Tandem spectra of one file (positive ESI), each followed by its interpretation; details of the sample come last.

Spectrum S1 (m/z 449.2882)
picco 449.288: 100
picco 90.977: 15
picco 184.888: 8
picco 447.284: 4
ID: Composition C24H42NaO6+; not identified further. Another ion of the same compound would help confirm this. Observed at 657 s.

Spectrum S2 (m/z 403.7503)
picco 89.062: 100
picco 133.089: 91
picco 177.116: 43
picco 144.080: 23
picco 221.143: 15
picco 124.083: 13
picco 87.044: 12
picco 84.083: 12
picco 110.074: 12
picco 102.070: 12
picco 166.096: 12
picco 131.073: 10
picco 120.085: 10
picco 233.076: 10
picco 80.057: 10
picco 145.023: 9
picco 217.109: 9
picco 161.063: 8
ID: Fragments with one fitting formula: 144.080 C10H10N+, 87.044 C4H7O2+. Formula: undetermined. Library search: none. Observed at 220 s.

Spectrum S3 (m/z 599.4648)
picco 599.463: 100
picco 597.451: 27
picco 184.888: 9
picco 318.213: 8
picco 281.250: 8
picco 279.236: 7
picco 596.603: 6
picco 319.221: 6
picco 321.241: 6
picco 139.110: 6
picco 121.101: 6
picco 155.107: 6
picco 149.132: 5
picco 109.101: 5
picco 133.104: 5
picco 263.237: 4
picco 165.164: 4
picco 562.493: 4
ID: Ion formula probably C36H64NaO5+. Another ion of the same compound would help confirm this. Observed at 552 s.

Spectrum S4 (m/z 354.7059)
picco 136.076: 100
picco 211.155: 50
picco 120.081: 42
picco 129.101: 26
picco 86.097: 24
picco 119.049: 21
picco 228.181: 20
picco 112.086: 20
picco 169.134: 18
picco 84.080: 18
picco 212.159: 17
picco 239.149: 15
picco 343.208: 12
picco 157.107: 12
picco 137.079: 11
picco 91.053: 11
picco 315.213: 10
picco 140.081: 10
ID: Fragments with one fitting formula: 136.076 C8H10NO+, 120.081 C8H10N+, 86.097 C5H12N+. Formula: undetermined. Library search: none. Observed at 173 s.

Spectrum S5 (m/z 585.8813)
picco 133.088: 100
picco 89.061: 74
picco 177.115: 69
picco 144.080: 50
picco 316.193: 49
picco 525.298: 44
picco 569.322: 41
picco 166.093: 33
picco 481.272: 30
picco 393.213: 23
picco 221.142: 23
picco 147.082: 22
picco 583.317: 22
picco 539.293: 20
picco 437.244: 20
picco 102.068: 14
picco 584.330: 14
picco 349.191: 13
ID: Formula: undetermined. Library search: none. Observed at 372 s.

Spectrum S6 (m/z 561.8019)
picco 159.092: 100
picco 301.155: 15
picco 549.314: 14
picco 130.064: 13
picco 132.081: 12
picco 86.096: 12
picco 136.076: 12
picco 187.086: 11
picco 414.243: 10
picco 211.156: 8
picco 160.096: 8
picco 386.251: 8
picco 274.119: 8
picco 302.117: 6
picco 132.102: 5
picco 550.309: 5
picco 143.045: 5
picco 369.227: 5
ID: Fragments with one fitting formula: 159.092 C10H11N2+, 136.076 C8H10NO+, 132.102 C6H14NO2+, 86.096 C5H12N+. Formula: undetermined. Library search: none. Observed at 234 s.

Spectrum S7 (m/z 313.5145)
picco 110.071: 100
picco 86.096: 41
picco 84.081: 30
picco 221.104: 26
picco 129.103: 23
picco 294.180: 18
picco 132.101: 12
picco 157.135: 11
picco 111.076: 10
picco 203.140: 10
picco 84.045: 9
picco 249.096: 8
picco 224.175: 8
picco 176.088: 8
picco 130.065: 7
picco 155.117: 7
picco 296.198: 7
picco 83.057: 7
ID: Fragments with one fitting formula: 110.071 C5H8N3+, 86.096 C5H12N+. Formula: undetermined. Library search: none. Observed at 175 s.

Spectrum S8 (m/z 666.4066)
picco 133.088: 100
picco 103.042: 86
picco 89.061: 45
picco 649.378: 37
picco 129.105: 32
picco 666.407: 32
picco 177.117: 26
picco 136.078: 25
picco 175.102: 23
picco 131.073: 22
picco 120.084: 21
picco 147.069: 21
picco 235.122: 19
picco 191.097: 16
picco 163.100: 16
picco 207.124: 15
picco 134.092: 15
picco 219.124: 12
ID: Mass differences fit NH3 to 649.378. Formula: undetermined. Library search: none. Observed at 209 s.

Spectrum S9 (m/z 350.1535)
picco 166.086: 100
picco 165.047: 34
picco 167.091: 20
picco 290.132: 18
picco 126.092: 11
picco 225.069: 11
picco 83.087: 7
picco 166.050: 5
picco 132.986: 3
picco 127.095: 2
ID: Mass differences fit C2H4O2 to 290.132. Fragments with one fitting formula: 166.086 C9H12NO2+, 126.092 C7H12NO+. Formula: undetermined. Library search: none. Observed at 294 s.

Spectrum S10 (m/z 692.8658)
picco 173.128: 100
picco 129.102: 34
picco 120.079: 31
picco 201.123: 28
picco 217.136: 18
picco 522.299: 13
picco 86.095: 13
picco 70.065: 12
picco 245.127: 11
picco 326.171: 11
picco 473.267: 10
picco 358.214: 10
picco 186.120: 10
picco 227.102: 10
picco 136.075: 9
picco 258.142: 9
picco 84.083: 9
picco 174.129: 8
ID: Fragments with one fitting formula: 173.128 C8H17N2O2+, 129.102 C6H13N2O+, 70.065 C4H8N+. Formula: undetermined. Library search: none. Observed at 260 s.

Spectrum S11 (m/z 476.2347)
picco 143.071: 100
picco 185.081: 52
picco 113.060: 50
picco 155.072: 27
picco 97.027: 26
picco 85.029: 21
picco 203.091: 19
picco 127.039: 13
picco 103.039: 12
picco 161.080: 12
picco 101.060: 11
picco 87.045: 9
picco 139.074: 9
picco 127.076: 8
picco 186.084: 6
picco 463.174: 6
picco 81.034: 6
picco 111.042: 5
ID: C18H38NO13+; most likely C18H34O13 as [M+NH4]+. No structure assigned. Observed at 28 s.
Peaks:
81.034 = C5H5O+
85.029 = C4H5O2+
87.045 = C4H7O2+
97.027 = C5H5O2+
101.060 = C5H9O2+
103.039 = C4H7O3+
113.060 = C6H9O2+
127.039 = C6H7O3+
127.076 = C7H11O2+
143.071 = C7H11O3+
161.080 = C7H13O4+
185.081 = C9H13O4+
203.091 = C9H15O5+

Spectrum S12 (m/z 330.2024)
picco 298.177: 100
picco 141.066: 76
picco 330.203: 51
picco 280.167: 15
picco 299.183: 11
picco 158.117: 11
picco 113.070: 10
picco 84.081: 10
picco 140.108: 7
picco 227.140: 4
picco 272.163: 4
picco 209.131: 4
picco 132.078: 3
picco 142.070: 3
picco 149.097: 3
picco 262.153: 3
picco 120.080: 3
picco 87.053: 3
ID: C15H28N3O5+; most likely C15H27N3O5 as [M+H]+. No structure assigned. Observed at 182 s.

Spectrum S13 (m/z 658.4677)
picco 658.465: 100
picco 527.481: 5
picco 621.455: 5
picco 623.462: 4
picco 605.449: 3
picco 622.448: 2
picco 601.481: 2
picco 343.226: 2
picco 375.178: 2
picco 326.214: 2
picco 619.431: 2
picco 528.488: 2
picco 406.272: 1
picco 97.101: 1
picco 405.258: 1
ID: Ion formula probably C39H64NO7+. Observed at 552 s.

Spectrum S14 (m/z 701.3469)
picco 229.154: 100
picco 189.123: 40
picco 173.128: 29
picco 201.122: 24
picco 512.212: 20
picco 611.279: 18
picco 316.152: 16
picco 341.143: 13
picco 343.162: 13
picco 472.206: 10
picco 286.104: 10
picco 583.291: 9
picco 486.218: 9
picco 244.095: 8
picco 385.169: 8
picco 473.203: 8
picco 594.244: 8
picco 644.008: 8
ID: Fragments with one fitting formula: 173.128 C8H17N2O2+. Ranked ion formulas (unconfirmed): C36H43F2N10O3+ 0.20. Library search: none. Observed at 188 s.

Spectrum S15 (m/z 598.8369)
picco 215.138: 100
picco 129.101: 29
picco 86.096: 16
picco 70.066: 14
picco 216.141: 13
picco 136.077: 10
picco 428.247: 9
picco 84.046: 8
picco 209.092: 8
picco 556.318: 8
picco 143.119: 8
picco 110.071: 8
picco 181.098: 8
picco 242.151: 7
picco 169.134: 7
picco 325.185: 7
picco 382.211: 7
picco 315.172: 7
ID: Fragments with one fitting formula: 110.071 C5H8N3+, 86.096 C5H12N+. Formula: undetermined. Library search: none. Observed at 180 s.

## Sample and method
Source: Homo sapiens
Acquired on: maXis
Preparation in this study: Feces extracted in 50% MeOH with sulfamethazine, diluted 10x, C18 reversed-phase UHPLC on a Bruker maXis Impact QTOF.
Material: feces
Clinical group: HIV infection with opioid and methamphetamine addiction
Treatment: with buffer
Extract: 50% methanol
Method: C18 RP-UHPLC, Bruker maXis Impact
Data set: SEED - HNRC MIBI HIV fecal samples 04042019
